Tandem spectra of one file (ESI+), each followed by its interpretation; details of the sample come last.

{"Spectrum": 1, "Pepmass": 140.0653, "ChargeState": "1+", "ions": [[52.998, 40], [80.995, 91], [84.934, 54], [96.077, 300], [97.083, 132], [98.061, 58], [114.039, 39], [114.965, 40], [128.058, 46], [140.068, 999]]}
Unknown. Observed at 0.3 min.

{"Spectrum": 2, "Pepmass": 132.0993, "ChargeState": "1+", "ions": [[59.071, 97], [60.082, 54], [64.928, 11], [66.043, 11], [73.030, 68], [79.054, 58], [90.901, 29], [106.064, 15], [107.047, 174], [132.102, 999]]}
Ion formula probably C6H14NO2+. Observed at 0.3 min.
Peaks:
- 60.082 = C3H10N+ (C3H4O2 lost)
- 73.030 = C3H5O2+ (C3H9N lost)
- 79.054 = C6H7+ (2 H2O + NH3 lost)
- 132.102 = C6H14NO2+ (precursor)

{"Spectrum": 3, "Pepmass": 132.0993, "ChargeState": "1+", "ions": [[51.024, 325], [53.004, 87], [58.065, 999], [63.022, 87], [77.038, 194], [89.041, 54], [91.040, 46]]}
By mass alone: 58.065 C3H8N+. Observed at 0.3 min.

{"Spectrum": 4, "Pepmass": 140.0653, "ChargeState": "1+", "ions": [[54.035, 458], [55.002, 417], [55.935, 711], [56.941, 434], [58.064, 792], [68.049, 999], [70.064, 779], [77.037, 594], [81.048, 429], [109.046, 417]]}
By mass alone: 70.064 C4H8N+. Commonly read as 70.064 (proline immonium), though other structures fit. Observed at 0.4 min.

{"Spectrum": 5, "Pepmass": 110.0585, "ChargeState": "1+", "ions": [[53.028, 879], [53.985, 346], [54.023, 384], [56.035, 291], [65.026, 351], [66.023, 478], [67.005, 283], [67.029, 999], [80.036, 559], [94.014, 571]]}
Ion formula probably C6H8NO+. This scan alone may not settle the call. Much of the strong signal is not assigned to this ion. Observed at 0.4 min.

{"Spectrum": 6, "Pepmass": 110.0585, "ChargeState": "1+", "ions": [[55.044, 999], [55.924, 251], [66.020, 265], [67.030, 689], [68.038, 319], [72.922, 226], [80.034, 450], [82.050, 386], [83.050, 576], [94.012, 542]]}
The ion is C6H8NO+. This scan alone may not settle the call. Observed at 0.4 min.

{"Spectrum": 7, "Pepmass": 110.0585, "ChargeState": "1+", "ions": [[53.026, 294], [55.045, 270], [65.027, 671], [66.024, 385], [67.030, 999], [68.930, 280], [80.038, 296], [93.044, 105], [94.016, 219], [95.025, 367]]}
The ion is C6H8NO+. This scan alone may not settle the call. Much of the strong signal is not assigned to this ion. Observed at 0.4 min.

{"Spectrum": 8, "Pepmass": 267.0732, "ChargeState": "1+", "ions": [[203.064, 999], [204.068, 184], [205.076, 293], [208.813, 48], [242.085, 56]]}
Ranked ion formulas (unconfirmed): C13H16ClN2S+ (81% of fragment height). Observed at 0.4 min.

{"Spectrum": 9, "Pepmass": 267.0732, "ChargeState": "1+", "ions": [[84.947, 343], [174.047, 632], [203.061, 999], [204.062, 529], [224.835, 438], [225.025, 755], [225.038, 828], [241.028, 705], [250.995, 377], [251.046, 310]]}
Ranked ion formulas (unconfirmed): C13H10F3N2O+ (51% of fragment height). Losses from the precursor: C3H6 to 225.025. Observed at 0.5 min.

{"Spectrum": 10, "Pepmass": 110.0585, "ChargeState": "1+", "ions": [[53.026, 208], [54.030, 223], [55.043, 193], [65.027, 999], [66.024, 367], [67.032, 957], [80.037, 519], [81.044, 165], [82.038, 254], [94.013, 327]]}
The ion is C6H8NO+. This scan alone may not settle the call. Much of the strong signal is not assigned to this ion. Observed at 0.5 min.

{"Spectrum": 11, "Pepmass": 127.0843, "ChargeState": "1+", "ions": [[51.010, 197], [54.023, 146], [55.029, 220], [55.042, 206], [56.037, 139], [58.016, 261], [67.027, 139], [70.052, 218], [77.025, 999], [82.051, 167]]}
By mass alone: 67.027 C3H3N2+, 55.029 C2H3N2+. Observed at 0.5 min.

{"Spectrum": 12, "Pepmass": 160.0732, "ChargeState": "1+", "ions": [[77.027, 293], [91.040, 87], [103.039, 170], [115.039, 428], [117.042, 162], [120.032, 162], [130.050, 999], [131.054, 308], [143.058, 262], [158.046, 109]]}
Ion formula probably C10H10NO+. Much of the strong signal is not assigned to this ion. Observed at 0.5 min.

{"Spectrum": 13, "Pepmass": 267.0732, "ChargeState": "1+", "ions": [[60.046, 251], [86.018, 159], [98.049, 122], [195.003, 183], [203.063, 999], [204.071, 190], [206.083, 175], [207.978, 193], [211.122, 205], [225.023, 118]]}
Ranked ion formulas (unconfirmed): C13H16ClN2S+ (63% of fragment height). Observed at 0.6 min.

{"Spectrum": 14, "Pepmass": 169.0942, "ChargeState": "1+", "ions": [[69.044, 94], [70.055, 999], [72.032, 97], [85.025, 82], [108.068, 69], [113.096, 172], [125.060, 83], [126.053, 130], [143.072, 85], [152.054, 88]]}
No confident match or formula. Observed at 0.6 min.

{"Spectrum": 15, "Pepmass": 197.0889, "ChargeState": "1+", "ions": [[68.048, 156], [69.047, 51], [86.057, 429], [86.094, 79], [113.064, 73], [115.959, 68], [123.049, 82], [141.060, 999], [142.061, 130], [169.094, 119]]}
Losses from the precursor: CO to 169.094, C5H7NO3 to 68.048. Observed at 0.7 min.

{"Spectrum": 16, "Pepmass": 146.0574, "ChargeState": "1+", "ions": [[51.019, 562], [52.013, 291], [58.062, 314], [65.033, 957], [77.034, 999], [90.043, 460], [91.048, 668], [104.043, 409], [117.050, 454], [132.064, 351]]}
Ion formula probably C7H9NNaO+. This scan alone may not settle the call. Much of the strong signal is not assigned to this ion. Observed at 0.7 min.

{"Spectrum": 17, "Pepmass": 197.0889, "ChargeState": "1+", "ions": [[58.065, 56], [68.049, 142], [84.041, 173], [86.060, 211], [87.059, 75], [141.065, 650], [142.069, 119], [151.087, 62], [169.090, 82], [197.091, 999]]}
By mass alone: 86.060 C4H8NO+, 58.065 C3H8N+. Observed at 0.7 min.

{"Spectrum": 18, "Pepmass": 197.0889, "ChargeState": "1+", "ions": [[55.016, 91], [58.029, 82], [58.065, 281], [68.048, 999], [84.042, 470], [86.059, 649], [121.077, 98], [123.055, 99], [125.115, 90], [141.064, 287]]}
Likely formula C9H12N2O3 ([M+H]+, ion C9H13N2O3+). Observed at 0.7 min.
Peaks:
- 58.029 = C2H4NO+
- 58.065 = C3H8N+
- 68.048 = C4H6N+
- 86.059 = C4H8NO+
- 121.077 = C7H9N2+ (C2H4O3 lost)
- 123.055 = C6H7N2O+ (C3H6O2 lost)
- 141.064 = C6H9N2O2+ (C3H4O lost)
Chance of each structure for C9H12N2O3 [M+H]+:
- C=CCN1C(=O)N2CCCC2(O)C1=O (0.04)
- C=CCN1C(=O)C2CC(O)CN2C1=O (in silico) (0.03)
- C=CC1NC(=O)C2CC(O)CN2C1=O (in silico) (0.03)
- O=C1C2CC(O)CN2C(=O)N1C1CC1 (in silico) (0.03)
- something else (0.87)

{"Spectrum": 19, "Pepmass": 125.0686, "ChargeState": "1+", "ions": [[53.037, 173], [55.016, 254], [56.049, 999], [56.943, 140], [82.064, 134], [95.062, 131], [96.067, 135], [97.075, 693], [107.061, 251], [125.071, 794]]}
Losses from the precursor: CO to 97.075, HNCO to 82.064. By mass alone: 56.049 C3H6N+. Observed at 0.7 min.

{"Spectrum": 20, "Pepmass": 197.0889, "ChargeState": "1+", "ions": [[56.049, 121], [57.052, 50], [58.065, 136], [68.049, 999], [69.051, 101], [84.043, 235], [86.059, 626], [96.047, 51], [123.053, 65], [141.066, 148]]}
Likely formula C9H12N2O3 ([M+H]+, ion C9H13N2O3+). Observed at 0.7 min.
Peaks:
- 56.049 = C3H6N+
- 58.065 = C3H8N+
- 68.049 = C4H6N+
- 84.043 = C4H6NO+
- 86.059 = C4H8NO+
- 141.066 = C6H9N2O2+ (C3H4O lost)
Chance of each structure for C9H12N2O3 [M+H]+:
- C=CCN1C(=O)N2CCCC2(O)C1=O (0.04)
- C=CCN1C(=O)C2CC(O)CN2C1=O (in silico) (0.03)
- C=CC1NC(=O)C2CC(O)CN2C1=O (in silico) (0.03)
- O=C1C2CC(O)CN2C(=O)N1C1CC1 (in silico) (0.03)
- something else (0.87)

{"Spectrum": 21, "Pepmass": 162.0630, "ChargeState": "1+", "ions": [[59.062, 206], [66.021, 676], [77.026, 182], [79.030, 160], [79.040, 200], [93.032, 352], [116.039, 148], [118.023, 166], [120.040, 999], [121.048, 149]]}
By mass alone: 59.062 C2H7N2+. Observed at 0.9 min.

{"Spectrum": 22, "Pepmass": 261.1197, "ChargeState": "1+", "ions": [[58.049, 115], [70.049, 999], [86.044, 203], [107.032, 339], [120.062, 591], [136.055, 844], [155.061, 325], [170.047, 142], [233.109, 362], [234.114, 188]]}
The ion is C14H17N2O3+. This scan alone may not settle the call. Observed at 0.9 min.

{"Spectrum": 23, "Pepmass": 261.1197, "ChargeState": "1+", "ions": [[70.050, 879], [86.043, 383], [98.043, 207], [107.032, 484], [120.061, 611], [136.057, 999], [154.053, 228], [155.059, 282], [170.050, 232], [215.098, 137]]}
Ion formula probably C14H17N2O3+. This scan alone may not settle the call. Much of the strong signal is not assigned to this ion. Observed at 0.9 min.

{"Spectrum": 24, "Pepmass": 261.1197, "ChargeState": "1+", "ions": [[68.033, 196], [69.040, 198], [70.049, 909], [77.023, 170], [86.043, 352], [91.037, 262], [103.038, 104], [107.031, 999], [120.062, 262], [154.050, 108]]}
The ion is C14H17N2O3+. This scan alone may not settle the call. Much of the strong signal is not assigned to this ion. Observed at 0.9 min.

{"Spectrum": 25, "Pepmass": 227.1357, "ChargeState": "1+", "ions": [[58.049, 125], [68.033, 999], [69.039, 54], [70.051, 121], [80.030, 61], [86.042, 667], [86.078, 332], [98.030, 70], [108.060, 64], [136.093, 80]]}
Ion formula probably C11H19N2O3+. This scan alone may not settle the call. Much of the strong signal is not assigned to this ion. Observed at 0.9 min.

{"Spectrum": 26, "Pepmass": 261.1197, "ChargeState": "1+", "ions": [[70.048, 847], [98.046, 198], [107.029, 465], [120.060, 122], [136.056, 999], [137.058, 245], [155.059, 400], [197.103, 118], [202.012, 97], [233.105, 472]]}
Ion formula probably C14H17N2O3+. This scan alone may not settle the call. Observed at 0.9 min.

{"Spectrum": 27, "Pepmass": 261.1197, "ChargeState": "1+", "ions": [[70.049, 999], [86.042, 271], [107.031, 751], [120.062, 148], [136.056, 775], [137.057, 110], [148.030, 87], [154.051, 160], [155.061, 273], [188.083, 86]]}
Ion formula probably C14H17N2O3+. This scan alone may not settle the call. Much of the strong signal is not assigned to this ion. Observed at 0.9 min.

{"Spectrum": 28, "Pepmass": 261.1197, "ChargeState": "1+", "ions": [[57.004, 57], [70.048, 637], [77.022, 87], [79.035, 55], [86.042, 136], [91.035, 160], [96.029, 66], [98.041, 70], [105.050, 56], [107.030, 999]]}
Ion formula probably C14H17N2O3+. This scan alone may not settle the call. Much of the strong signal is not assigned to this ion. Observed at 0.9 min.

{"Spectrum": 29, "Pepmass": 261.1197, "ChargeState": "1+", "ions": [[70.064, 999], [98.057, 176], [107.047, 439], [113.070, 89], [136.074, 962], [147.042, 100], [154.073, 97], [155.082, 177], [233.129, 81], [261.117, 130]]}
[M+H]+ of C14H16N2O3; a weak lead is cyclo(tyrosyl-prolyl), O=C1NC(Cc2ccc(O)cc2)C(=O)N2CCCC12 or something close to it. Observed at 1.0 min.
Peaks:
- 70.064 = C4H8N+
- 113.070 = C5H9N2O+
- 136.074 = C8H10NO+
- 147.042 = C9H7O2+
- 155.082 = C7H11N2O2+
- 233.129 = C13H17N2O2+ (CO lost)
Chance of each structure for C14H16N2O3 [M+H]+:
- cyclo(tyrosyl-prolyl), O=C1NC(Cc2ccc(O)cc2)C(=O)N2CCCC12 (0.65)
- something else (0.35)

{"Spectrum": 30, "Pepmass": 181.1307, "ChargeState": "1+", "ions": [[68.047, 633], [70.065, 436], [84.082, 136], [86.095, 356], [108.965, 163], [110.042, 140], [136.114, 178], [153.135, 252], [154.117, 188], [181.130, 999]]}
Losses from the precursor: CO to 153.135. By mass alone: 86.095 C5H12N+, 84.082 C5H10N+, 70.065 C4H8N+. Commonly read as 86.095 (leucine or isoleucine immonium), 84.082 (lysine or pipecolate immonium), 70.065 (proline immonium), though other structures fit. Observed at 1.0 min.

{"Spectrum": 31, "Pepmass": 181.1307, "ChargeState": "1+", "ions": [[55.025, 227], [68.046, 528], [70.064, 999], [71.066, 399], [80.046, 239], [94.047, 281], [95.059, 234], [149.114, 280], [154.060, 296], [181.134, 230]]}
By mass alone: 70.064 C4H8N+. Commonly read as 70.064 (proline immonium), though other structures fit. Observed at 1.0 min.

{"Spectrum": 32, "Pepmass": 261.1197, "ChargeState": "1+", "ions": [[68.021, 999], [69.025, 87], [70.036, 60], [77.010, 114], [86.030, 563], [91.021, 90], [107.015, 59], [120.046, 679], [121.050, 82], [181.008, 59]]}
The ion is C14H17N2O3+. This scan alone may not settle the call. Much of the strong signal is not assigned to this ion. Observed at 1.0 min.

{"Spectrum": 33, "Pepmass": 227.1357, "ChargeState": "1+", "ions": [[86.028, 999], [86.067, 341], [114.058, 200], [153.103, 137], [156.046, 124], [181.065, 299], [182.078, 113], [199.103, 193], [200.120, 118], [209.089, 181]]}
Ion formula probably C11H19N2O3+. This scan alone may not settle the call. Observed at 1.0 min.

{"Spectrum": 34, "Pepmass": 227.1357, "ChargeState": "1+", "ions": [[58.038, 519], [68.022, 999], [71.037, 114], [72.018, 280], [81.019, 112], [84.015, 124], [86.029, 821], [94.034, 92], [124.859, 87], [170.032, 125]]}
Ion formula probably C11H19N2O3+. This scan alone may not settle the call. Much of the strong signal is not assigned to this ion. Observed at 1.0 min.

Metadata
Species: Antarctic bacteria
Acquired on: Agilent QTOF
Treatment: sodium nitroprusside (SNP)
Data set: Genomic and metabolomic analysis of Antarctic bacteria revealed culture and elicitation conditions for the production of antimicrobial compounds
Keywords: Metabolome, Antarctic, Bacteria
Repository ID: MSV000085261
